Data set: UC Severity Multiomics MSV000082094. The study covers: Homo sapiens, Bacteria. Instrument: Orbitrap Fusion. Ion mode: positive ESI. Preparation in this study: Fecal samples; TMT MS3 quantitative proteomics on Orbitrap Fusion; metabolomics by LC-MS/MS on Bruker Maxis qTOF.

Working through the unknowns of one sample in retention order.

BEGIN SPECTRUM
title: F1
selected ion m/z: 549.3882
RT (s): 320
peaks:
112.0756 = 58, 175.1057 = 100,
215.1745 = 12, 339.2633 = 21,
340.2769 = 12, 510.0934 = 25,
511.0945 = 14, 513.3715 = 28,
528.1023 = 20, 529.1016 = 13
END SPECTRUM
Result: C31H53N2O6+; most likely C31H52N2O6 as [M+H]+. No structure assigned.
Structure candidates for C31H52N2O6 [M+H]+, most likely first: 0.40 CC(=O)NC(CCCNC(=O)CCC(C)C1CCC2C3CC(O)C4CC(O)CCC4(C)C3CCC12C)C(=O)O; 0.23 CC(=O)NC(CCCNC(=O)CCC(C)C1CCC2C3C(O)CC4CC(O)CCC4(C)C3CCC12C)C(=O)O; 0.04 CC(=O)NC(CCCNC(=O)CCC(C)C1CCC2C3CCC4CC(O)CCC4(C)C3CC(O)C12C)C(=O)O; 0.33 other
Peak formulas, by exact mass: 339.2633 C19H35N2O3+; 215.1745 C11H23N2O2+; 175.1057 C7H15N2O3+; 112.0756 C6H10NO+

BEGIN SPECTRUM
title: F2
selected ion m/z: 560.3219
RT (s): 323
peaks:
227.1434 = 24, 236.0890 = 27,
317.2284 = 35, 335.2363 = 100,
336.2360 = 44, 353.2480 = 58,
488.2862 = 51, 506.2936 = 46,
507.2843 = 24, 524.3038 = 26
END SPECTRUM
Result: Best ion formula, uncertain: C28H50NO8S+.
Peak formulas, by exact mass: 524.3038 C28H46NO6S+ (loss of 2 H2O); 506.2936 C28H44NO5S+ (loss of 3 H2O); 353.2480 C21H37O2S+; 335.2363 C21H35OS+; 236.0890 C12H14NO4+

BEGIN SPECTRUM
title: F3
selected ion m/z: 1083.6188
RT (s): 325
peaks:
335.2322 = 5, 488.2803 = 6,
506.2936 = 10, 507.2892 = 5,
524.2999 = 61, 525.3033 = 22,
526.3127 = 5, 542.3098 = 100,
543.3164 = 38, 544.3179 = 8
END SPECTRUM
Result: Best ion formula, uncertain: C62H87N2O14+. Another ion of the same compound would help confirm this. Much of the strong signal is not assigned to this ion.

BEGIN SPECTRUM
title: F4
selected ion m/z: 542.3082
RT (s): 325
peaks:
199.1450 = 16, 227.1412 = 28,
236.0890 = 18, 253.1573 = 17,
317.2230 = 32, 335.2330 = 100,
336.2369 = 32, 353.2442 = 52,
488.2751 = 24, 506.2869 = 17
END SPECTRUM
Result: Best ion formula, uncertain: C31H44NO7+. Another ion of the same compound would help confirm this.
Peak formulas, by exact mass: 506.2869 C31H40NO5+ (loss of 2 H2O); 488.2751 C31H38NO4+ (loss of 3 H2O); 353.2442 C24H33O2+; 335.2330 C24H31O+; 317.2230 C24H29+; 253.1573 C18H21O+; 236.0890 C12H14NO4+; 227.1412 C16H19O+

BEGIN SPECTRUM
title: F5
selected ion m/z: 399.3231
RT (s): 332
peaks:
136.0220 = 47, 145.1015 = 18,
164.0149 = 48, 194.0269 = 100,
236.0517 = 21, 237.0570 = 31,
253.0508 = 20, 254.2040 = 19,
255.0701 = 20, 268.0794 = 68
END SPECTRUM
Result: Best ion formula, uncertain: C27H43O2+. Much of the strong signal is not assigned to this ion.

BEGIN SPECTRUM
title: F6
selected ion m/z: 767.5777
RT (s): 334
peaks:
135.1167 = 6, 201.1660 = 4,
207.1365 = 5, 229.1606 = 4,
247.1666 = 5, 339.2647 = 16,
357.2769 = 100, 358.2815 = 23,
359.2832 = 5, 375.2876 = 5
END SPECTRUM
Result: Tentatively CC(CCC(=O)OC1CCC2(C)C(CCC3C2CC(O)C2(C)C(C(C)CCC(=O)O)CCC32)C1)C1CCC2C3CCC4CC(O)CCC4(C)C3CC(O)C12C or a related isomer (C48H78O7, [M+H]+).
Structure candidates for C48H78O7 [M+H]+, most likely first: 0.12 CC(CCC(=O)OC1CCC2(C)C(C1)CC(O)C1C2CCC2(C)C(C(C)CCC(=O)O)CCC12)C1CCC2C3C(O)CC4CC(O)CCC4(C)C3CCC12C; 0.08 CC(CCC(=O)OC1CCC2(C)C(CCC3C2CC(O)C2(C)C(C(C)CCC(=O)O)CCC32)C1)C1CCC2C3CCC4CC(O)CCC4(C)C3CC(O)C12C; 0.03 CC(CCC(=O)O)C1CCC2C3C(O)CC4CC(OC(=O)CCC(C)C5CCC6C7CCC8CC(O)CCC8(C)C7CC(O)C56C)CCC4(C)C3CCC12C; 0.03 CC(CCC(=O)OC1CCC2(C)C(C1)CC(O)C1C2CCC2(C)C(C(C)CCC(=O)O)CCC12)C1CCC2C3CC(O)C4CC(O)CCC4(C)C3CCC12C; 0.03 CC(CCC(=O)OC1CC2CC(O)CCC2(C)C2CCC3(C)C(C(C)CCC(=O)O)CCC3C12)C1CCC2C3C(O)CC4CC(O)CCC4(C)C3CCC12C; 0.71 other
Peak formulas, by exact mass: 375.2876 C24H39O3+; 357.2769 C24H37O2+; 339.2647 C24H35O+; 247.1666 C16H23O2+; 207.1365 C13H19O2+; 135.1167 C10H15+

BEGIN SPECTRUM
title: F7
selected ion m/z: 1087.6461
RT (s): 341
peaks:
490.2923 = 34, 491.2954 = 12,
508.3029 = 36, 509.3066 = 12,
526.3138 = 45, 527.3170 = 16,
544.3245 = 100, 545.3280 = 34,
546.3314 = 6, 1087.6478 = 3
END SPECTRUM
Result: Ion formula C62H91N2O14+; adduct and structure open. Much of the strong signal is not assigned to this ion.

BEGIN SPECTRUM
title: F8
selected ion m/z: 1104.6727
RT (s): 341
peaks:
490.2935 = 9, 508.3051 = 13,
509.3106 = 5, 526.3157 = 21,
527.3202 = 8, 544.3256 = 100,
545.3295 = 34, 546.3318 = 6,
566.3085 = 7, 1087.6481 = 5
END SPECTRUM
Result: Ion formula C62H94N3O14+; adduct and structure open. Another ion of the same compound would help confirm this. Much of the strong signal is not assigned to this ion.

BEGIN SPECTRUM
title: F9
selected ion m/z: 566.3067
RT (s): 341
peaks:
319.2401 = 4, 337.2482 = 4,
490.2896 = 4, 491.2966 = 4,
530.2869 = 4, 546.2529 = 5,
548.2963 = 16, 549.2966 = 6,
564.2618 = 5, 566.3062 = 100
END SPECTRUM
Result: C31H45NNaO7+; most likely C31H45NO7 as [M+Na]+. No structure assigned. A better scan would help confirm this.
Structure candidates for C31H45NO7 [M+Na]+, most likely first: 0.14 CC(CCC(=O)Nc1ccc(O)c(C(=O)O)c1)C1CCC2C3C(O)CC4CC(O)CCC4(C)C3CC(O)C12C (in silico); 0.86 other
Peak formulas, by exact mass: 566.3062 C31H45NNaO7+ (precursor); 548.2963 C31H43NNaO6+ (loss of H2O)

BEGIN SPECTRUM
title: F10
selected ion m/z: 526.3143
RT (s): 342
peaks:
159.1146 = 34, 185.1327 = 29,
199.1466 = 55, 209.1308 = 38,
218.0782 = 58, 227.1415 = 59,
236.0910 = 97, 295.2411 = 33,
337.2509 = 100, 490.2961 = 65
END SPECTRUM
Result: Best ion formula, uncertain: C31H44NO6+.
Peak formulas, by exact mass: 490.2961 C31H40NO4+ (loss of 2 H2O); 337.2509 C24H33O+; 295.2411 C22H31+; 236.0910 C12H14NO4+; 227.1415 C16H19O+; 209.1308 C16H17+; 199.1466 C15H19+; 185.1327 C14H17+

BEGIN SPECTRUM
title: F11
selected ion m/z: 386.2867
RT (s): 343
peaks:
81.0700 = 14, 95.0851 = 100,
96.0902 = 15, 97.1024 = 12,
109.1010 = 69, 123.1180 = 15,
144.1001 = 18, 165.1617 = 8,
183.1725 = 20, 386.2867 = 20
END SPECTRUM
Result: C21H40NO5+; most likely C21H39NO5 as [M+H]+. No structure assigned.
Peak formulas, by exact mass: 386.2867 C21H40NO5+ (precursor); 183.1725 C12H23O+; 165.1617 C12H21+; 144.1001 C7H14NO2+; 109.1010 C8H13+; 95.0851 C7H11+; 81.0700 C6H9+

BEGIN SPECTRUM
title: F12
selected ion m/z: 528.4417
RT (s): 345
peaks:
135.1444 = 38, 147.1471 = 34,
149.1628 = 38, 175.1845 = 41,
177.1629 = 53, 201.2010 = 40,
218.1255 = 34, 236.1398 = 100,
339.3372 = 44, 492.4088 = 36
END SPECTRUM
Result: By mass alone: 147.1471 C7H19N2O+. No confident formula. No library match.

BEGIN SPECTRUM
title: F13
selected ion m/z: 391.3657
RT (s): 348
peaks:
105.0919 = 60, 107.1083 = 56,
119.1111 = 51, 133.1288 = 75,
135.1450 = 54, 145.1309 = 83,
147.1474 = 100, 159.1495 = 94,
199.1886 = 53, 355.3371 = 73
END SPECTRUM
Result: By mass alone: 159.1495 C8H19N2O+, 147.1474 C7H19N2O+, 105.0919 C5H13O2+. No confident formula. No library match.

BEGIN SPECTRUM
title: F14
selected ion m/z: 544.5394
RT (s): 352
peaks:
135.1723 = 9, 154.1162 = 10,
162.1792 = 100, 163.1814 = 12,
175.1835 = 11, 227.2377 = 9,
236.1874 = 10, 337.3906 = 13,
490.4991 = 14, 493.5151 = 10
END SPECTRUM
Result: No confident formula. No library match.

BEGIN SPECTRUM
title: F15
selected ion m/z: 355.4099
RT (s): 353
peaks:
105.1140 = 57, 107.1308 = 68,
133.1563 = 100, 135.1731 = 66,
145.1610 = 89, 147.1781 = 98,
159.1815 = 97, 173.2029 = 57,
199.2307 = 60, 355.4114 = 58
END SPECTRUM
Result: By mass alone: 105.1140 C3H13N4+. No confident formula. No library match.

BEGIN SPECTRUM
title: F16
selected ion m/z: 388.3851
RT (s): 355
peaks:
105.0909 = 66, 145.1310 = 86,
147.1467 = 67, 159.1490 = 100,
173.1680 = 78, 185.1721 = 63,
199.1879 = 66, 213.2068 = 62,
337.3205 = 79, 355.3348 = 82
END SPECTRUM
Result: By mass alone: 105.0909 C5H13O2+. No confident formula. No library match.

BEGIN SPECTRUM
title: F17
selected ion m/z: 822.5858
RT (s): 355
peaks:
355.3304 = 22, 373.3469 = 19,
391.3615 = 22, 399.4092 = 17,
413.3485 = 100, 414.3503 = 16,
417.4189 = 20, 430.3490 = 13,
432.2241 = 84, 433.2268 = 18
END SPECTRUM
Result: Best ion formula, uncertain: C50H80NO8+. Another ion of the same compound would help confirm this.
Peak formulas, by exact mass: 430.3490 C24H48NO5+; 373.3469 C26H45O+

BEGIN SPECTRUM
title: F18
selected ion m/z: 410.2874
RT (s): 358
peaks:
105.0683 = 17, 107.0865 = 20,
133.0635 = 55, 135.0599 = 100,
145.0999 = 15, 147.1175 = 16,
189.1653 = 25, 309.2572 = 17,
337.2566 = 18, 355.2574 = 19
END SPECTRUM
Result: No confident formula. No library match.

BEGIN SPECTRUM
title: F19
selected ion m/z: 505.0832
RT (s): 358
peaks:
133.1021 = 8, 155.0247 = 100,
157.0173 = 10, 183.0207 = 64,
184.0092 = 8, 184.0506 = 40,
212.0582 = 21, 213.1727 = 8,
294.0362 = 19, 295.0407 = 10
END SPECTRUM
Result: No confident formula. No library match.

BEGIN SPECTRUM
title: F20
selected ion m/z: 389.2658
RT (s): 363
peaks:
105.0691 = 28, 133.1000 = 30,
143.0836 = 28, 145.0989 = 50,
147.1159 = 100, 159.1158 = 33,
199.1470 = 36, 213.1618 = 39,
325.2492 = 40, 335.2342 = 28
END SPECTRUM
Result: Tentatively 3,7-Diketocholanic acid, CC(CCC(=O)O)C1CCC2C3C(=O)CC4CC(=O)CCC4(C)C3CCC12C or a related isomer (C24H36O4, [M+H]+). Class: Steroids and steroid derivatives. A better scan would help confirm this.
Structure candidates for C24H36O4 [M+H]+, most likely first: 0.09 3,7-Diketocholanic acid, CC(CCC(=O)O)C1CCC2C3C(=O)CC4CC(=O)CCC4(C)C3CCC12C; 0.08 3,6-Diketocholanic acid, CC(CCC(=O)O)C1CCC2C3CC(=O)C4CC(=O)CCC4(C)C3CCC12C; 0.83 other
Peak formulas, by exact mass: 335.2342 C24H31O+ (loss of 3 H2O); 325.2492 C23H33O+ (loss of CH2O2 + H2O); 213.1618 C16H21+; 199.1470 C15H19+; 159.1158 C12H15+; 147.1159 C11H15+; 143.0836 C11H11+; 133.1000 C10H13+; 105.0691 C8H9+

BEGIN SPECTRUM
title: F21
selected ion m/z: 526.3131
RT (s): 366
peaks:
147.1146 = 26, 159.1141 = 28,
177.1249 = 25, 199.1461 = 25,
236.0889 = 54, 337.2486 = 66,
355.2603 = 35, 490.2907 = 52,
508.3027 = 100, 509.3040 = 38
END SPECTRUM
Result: Best ion formula, uncertain: C31H44NO6+. Class: Steroids and steroid derivatives.
Structure candidates for C31H43NO6 [M+H]+, most likely first: 0.17 CC(CCC(=O)Nc1ccc(O)c(C(=O)O)c1)C1CCC2C3C(O)CC4CC(=O)CCC4(C)C3CCC12C (in silico); 0.83 other
Peak formulas, by exact mass: 508.3027 C31H42NO5+ (loss of H2O); 490.2907 C31H40NO4+ (loss of 2 H2O); 355.2603 C24H35O2+; 337.2486 C24H33O+; 236.0889 C12H14NO4+; 199.1461 C15H19+

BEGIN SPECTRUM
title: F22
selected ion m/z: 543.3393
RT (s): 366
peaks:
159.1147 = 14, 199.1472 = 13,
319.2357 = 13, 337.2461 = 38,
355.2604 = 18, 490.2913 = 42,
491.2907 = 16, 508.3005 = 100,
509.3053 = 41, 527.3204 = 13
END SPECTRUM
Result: Best ion formula, uncertain: C31H47N2O6+. A better scan would help confirm this.
Peak formulas, by exact mass: 508.3005 C31H42NO5+ (loss of H2O + NH3); 491.2907 C30H39N2O4+ (loss of CH8O2); 490.2913 C31H40NO4+ (loss of 2 H2O + NH3); 337.2461 C19H33N2O3+; 319.2357 C19H31N2O2+; 199.1472 C15H19+; 159.1147 C12H15+

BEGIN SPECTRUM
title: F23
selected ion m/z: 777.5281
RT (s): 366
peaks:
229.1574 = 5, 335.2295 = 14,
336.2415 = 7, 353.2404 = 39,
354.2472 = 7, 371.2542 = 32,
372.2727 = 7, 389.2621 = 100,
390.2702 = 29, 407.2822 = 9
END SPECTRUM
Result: Ion formula C48H73O8+; adduct and structure open. A better scan would help confirm this. Much of the strong signal is not assigned to this ion.

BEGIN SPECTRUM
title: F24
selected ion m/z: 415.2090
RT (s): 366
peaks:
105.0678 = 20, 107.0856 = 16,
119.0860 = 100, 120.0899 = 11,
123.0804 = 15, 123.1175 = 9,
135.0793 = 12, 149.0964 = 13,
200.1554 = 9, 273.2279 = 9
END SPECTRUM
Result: Best ion formula, uncertain: C24H31O6+. A better scan would help confirm this.
Structure candidates for C24H32O7 [M+H-H2O]+, most likely first: 0.17 Gelomulide O, CC(=O)OC1CC(OC(C)=O)C2(C)C(CCC34OC3C3=C(C)C(=O)OC3CC42)C1(C)C; 0.83 other
Peak formulas, by exact mass: 149.0964 C10H13O+; 135.0793 C9H11O+; 123.1175 C9H15+; 123.0804 C8H11O+; 119.0860 C9H11+; 107.0856 C8H11+

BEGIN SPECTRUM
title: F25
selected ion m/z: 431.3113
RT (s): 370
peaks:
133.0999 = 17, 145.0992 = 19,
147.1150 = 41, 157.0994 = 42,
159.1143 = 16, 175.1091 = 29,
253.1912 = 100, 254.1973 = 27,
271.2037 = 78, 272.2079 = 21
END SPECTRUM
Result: Ion formula C27H43O4+; adduct and structure open. A better scan would help confirm this. Much of the strong signal is not assigned to this ion.

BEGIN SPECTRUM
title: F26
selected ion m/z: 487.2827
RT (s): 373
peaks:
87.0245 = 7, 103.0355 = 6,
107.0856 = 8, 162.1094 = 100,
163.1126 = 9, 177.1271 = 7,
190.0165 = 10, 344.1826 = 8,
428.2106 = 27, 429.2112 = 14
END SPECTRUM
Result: Mass differences fit C3H9N to 428.2106. By mass alone: 107.0856 C8H11+. No confident formula. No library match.

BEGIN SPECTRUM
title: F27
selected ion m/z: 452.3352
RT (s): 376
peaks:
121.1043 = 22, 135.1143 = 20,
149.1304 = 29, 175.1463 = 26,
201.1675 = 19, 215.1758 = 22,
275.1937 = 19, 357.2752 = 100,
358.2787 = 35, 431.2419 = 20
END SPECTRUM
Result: C26H46NO5+; most likely C26H42O5 as [M+NH4]+. No structure assigned.
Structure candidates for C26H42O5 [M+NH4]+, most likely first: 0.23 CC(=O)OC1CCC2(C)C(CCC3C2CC(O)C2(C)C(C(C)CCC(=O)O)CCC32)C1; 0.13 CC(=O)OC1CCC2(C)C(C1)CC(O)C1C2CCC2(C)C(C(C)CCC(=O)O)CCC12; 0.06 CC(=O)OC1CC2CC(O)CCC2(C)C2CCC3(C)C(C(C)CCC(=O)O)CCC3C12; 0.06 CC(=O)OC1CCC2(C)C3CCC4(C)C(C(C)CCC(=O)O)CCC4C3CCC2(O)C1; 0.05 CC(=O)OC1CC2C(CCC3CC(O)CCC32C)C2CCC(C(C)CCC(=O)O)C12C; 0.47 other
Peak formulas, by exact mass: 357.2752 C24H37O2+ (loss of C2H9NO3); 175.1463 C13H19+; 149.1304 C11H17+

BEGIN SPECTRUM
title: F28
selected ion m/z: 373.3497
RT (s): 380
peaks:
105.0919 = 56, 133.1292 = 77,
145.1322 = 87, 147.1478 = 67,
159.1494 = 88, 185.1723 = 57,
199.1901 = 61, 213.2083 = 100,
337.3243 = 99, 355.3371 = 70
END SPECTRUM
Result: By mass alone: 159.1494 C8H19N2O+, 147.1478 C7H19N2O+, 105.0919 C5H13O2+. No confident formula. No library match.

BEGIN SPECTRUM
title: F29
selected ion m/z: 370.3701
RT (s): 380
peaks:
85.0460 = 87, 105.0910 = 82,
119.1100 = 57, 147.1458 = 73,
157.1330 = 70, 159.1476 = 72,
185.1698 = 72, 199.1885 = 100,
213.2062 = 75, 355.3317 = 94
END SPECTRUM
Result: By mass alone: 105.0910 C5H13O2+. No confident formula. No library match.

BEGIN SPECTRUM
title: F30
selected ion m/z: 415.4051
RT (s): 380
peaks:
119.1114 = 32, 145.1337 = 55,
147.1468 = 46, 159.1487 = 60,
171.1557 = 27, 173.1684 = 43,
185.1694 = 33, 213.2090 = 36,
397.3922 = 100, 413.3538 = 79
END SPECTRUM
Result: By mass alone: 145.1337 C7H17N2O+. No confident formula. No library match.

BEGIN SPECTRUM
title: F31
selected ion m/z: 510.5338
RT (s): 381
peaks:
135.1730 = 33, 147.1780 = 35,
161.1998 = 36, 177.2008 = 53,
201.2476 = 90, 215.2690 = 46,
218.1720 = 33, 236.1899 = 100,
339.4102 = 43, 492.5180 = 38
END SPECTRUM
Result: No confident formula. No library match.

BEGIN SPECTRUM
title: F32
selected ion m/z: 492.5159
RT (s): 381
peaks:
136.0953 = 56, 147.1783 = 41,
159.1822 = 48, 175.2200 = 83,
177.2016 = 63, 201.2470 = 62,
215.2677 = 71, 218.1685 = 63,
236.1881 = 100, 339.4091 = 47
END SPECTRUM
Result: By mass alone: 136.0953 C5H14NO3+. No confident formula. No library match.

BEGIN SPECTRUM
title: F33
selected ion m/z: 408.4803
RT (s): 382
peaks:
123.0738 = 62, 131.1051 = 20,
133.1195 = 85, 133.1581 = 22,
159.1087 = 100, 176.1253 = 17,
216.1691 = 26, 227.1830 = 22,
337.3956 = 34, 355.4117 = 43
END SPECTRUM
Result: No confident formula. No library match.

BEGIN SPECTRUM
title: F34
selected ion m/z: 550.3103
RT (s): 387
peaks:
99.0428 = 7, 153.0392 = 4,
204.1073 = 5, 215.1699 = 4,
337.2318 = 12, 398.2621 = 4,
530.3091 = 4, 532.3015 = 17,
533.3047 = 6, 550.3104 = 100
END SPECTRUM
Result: C31H45NNaO6+; most likely C31H45NO6 as [M+Na]+. No structure assigned. A better scan would help confirm this.
Peak formulas, by exact mass: 550.3104 C31H45NNaO6+ (precursor); 532.3015 C31H43NNaO5+ (loss of H2O); 337.2318 C18H34NaO4+; 153.0392 C4H9O6+; 99.0428 C5H7O2+
